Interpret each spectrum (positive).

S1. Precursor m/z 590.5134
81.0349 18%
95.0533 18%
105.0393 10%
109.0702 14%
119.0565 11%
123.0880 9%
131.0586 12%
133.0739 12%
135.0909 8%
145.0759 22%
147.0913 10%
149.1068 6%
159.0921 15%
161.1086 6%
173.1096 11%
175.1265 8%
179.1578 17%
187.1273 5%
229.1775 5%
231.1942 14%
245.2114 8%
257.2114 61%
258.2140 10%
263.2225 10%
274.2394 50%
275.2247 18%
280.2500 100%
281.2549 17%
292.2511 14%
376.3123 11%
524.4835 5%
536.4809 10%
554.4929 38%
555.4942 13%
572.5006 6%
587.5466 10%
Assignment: Fragments with one fitting formula: 159.0921 C10H11N2+, 149.1068 C9H13N2+, 147.0913 C9H11N2+, 145.0759 C9H9N2+. Retention time: 10.0 min.

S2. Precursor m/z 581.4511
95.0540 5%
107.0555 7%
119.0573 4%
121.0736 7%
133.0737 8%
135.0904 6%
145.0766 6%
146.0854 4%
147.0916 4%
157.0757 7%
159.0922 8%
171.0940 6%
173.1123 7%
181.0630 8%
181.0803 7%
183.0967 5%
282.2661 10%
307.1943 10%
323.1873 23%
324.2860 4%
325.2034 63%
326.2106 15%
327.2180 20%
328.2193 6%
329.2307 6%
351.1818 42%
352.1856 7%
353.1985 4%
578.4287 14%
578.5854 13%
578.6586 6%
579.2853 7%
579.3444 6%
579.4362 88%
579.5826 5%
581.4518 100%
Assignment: Fragments with one fitting formula: 159.0922 C10H11N2+, 157.0757 C10H9N2+, 145.0766 C9H9N2+. Retention time: 10.0 min.

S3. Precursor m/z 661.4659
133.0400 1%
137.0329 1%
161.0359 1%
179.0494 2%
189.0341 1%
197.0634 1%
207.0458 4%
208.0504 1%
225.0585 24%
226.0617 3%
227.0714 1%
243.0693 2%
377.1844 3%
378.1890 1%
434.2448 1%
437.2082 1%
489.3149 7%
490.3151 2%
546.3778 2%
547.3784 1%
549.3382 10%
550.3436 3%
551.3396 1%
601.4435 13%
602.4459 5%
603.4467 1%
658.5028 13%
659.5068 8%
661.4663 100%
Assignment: Tentative composition C37H66NaO8+. Retention time: 10.2 min.

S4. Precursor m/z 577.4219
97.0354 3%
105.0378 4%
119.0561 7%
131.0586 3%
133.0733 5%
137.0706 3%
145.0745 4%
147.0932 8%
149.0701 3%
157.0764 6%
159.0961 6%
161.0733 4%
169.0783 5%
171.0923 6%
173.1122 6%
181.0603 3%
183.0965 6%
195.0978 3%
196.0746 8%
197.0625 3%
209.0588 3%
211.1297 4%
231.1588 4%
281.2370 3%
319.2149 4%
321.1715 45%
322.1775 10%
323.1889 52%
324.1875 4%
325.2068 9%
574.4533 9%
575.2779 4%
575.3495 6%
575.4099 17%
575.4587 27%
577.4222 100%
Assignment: Fragments with one fitting formula: 171.0923 C11H11N2+, 157.0764 C10H9N2+, 137.0706 C7H9N2O+. Retention time: 10.3 min.

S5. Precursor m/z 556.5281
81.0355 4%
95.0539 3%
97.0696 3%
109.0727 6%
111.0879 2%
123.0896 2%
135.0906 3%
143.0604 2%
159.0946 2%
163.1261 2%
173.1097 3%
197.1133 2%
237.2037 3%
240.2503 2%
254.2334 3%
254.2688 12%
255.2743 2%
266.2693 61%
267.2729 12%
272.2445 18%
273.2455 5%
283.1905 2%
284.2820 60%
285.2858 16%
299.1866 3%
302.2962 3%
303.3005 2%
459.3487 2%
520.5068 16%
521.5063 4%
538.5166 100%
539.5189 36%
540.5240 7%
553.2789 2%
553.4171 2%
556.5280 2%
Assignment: Losses from the precursor: H2O to 538.5166, 2 H2O to 520.5068. Retention time: 10.5 min.

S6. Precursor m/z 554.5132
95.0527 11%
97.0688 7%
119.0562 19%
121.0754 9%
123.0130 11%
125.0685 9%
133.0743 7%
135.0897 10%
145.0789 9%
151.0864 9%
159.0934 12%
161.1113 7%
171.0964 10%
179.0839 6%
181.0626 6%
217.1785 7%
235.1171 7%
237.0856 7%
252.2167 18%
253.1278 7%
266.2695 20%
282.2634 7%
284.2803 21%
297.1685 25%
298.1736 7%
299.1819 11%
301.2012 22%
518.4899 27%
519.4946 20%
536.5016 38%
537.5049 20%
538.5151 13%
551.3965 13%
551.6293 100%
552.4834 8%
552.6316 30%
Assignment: Losses from the precursor: H2O to 536.5016, 2 H2O to 518.4899. Fragments with one fitting formula: 151.0864 C8H11N2O+, 121.0754 C7H9N2+. Retention time: 10.2 min.

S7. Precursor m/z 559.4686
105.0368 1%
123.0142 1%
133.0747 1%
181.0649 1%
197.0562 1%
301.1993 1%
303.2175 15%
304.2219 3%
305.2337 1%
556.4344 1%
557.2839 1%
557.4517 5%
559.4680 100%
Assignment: Formula candidates: C31H63N2O6+ 0.34. Retention time: 10.3 min.

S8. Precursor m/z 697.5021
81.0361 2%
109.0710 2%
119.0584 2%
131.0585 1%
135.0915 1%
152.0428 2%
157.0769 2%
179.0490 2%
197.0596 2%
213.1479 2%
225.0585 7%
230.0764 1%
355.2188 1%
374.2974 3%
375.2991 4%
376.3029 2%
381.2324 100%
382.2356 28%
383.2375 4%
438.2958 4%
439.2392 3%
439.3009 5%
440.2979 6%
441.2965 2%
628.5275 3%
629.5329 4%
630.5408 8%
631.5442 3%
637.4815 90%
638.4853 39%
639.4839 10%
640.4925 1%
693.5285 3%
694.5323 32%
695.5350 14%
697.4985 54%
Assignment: Tentative composition C41H70NaO7+. Retention time: 10.2 min.

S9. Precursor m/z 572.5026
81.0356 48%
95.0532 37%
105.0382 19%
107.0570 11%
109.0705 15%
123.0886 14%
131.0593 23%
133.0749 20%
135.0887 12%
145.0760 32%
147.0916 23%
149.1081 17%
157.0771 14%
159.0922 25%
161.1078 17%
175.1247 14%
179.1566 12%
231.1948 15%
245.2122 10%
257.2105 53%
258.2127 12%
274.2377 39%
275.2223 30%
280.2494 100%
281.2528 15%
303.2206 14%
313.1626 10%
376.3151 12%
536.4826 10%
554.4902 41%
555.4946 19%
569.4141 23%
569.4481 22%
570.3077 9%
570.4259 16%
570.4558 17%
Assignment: Losses from the precursor: H2O to 554.4902. Fragments with one fitting formula: 161.1078 C10H13N2+, 159.0922 C10H11N2+, 147.0916 C9H11N2+, 145.0760 C9H9N2+. Retention time: 10.1 min.

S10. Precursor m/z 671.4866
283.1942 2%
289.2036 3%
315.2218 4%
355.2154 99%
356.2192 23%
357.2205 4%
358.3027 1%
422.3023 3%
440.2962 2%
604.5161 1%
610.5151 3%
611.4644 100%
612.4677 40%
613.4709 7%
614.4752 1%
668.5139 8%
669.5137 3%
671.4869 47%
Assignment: Tentatively Uvaricin, CCCCCCCCCCC(OC(C)=O)C1CCC(C2CCC(C(O)CCCCCCCCCCCCC3=CC(C)OC3=O)O2)O1 or a related isomer (C39H68O7, [M+Na]+). Retention time: 10.0 min.

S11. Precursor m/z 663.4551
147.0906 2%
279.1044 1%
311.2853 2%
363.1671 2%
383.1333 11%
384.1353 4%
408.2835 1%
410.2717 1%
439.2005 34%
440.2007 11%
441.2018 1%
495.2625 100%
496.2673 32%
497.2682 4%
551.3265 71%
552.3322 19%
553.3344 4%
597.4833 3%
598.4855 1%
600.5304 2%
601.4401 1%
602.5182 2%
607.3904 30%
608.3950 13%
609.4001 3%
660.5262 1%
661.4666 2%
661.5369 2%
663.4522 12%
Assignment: Ion formula C42H64O4P+; adduct and structure open. A better scan would help confirm this. Retention time: 11.1 min.

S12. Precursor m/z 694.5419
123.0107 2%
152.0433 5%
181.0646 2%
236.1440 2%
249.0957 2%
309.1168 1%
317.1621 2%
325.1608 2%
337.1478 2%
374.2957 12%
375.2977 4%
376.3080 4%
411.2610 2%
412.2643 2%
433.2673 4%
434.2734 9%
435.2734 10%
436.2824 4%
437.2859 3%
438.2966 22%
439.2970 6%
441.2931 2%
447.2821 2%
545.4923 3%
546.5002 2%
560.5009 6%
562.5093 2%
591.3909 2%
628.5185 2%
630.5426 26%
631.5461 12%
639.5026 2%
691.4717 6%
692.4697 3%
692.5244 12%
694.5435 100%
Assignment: Likely inorganic or metal-containing ion. A better scan would help confirm this. Retention time: 10.6 min.

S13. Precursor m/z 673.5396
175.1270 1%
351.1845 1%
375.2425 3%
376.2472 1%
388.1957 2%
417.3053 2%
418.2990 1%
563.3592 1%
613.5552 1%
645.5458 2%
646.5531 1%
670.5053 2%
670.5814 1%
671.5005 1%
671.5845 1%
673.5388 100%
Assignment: Tentative composition C42H73O6+. A better scan would help confirm this. Retention time: 10.5 min.

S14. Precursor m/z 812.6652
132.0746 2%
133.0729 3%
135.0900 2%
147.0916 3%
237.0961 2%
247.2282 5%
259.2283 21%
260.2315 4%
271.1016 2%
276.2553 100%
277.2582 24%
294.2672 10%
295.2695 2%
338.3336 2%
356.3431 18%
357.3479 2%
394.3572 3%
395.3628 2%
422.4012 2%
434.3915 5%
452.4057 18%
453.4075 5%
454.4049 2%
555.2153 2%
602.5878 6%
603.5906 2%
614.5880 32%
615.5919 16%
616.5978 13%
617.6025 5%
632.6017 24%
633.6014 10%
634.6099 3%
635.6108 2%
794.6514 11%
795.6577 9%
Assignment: Tentative composition C47H90NO9+. Retention time: 11.2 min.

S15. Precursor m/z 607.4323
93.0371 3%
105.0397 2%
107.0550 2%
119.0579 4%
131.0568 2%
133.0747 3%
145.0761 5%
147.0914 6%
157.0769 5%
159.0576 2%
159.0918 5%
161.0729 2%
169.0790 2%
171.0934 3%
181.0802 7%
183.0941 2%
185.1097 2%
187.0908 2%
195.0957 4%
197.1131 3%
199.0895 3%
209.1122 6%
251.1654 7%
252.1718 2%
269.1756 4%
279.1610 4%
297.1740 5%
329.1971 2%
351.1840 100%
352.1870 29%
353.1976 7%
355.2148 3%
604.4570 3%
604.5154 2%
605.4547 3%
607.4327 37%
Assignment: Fragments with one fitting formula: 147.0914 C9H11N2+, 145.0761 C9H9N2+. Retention time: 10.5 min.

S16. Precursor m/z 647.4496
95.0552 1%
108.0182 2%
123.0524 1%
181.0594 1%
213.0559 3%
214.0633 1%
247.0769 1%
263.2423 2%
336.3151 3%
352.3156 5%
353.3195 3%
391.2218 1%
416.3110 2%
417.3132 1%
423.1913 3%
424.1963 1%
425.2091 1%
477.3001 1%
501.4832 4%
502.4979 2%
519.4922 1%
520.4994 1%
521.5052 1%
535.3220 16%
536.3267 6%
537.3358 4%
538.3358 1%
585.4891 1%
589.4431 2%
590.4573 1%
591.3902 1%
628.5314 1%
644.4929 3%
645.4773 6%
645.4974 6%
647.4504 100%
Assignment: Tentative composition C36H64NaO8+. A better scan would help confirm this. Retention time: 10.1 min.

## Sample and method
Source: Sarcophyton glaucum
MS platform: maXis
Study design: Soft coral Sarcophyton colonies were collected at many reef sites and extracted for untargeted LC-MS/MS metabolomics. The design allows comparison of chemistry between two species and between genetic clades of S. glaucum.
Material: soft coral tissue, dried
Genotype: clade F
Method: C18 reverse phase, ESI positive, maXis
Latitude and longitude as deposited: 7.27 N, 134.53 E
Extract: dichloromethane-methanol (1:1)
Data set: Sarcophyton coral samples from Palau
